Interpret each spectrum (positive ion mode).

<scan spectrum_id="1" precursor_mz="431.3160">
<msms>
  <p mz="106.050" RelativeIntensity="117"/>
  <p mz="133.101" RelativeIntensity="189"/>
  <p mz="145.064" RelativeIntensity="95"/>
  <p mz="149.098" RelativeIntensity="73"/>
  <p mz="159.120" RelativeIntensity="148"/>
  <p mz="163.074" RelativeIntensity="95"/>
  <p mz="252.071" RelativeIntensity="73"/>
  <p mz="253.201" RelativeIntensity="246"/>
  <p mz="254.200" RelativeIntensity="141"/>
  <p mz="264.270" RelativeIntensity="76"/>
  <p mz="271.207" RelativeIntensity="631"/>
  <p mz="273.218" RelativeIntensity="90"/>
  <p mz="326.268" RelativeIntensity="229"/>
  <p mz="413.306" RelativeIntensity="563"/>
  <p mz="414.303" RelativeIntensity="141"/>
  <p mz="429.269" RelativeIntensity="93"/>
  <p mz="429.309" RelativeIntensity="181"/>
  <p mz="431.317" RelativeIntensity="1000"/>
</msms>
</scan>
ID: The ion is C27H43O4+. It comes off at 462 s.

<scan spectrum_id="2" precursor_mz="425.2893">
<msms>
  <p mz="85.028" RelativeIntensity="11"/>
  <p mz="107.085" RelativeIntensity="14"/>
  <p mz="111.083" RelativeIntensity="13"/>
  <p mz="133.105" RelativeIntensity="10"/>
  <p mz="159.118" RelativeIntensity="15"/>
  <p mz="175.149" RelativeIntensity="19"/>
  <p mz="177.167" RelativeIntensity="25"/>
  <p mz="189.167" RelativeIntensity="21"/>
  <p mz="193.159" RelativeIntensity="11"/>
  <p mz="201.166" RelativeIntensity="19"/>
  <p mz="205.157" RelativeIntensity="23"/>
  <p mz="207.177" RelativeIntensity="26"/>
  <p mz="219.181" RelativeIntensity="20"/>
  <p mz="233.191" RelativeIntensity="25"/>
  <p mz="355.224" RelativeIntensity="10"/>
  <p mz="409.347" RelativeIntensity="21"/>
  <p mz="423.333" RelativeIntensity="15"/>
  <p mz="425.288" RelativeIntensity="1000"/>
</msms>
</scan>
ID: Low-mass fragments fit 159.118 C12H15+. It comes off at 462 s.

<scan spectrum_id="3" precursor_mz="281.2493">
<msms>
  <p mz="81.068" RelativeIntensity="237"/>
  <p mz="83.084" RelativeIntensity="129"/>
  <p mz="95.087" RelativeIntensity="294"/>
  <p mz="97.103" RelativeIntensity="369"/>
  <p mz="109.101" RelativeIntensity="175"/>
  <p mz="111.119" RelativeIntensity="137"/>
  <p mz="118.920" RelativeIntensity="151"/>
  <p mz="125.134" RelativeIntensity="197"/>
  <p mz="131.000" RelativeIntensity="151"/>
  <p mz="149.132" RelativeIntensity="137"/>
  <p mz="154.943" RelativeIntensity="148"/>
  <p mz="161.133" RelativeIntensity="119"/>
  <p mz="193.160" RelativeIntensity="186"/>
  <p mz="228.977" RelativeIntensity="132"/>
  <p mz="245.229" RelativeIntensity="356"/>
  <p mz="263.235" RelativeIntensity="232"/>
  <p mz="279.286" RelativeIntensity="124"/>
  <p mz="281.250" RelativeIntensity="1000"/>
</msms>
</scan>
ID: The ion is C18H33O2+. It comes off at 463 s.

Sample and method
Source: Mus musculus
Acquired on: maXis
Preparation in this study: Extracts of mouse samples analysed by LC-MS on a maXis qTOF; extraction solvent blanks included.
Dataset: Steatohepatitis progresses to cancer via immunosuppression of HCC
Tags: HCC, NAFLD, NASH
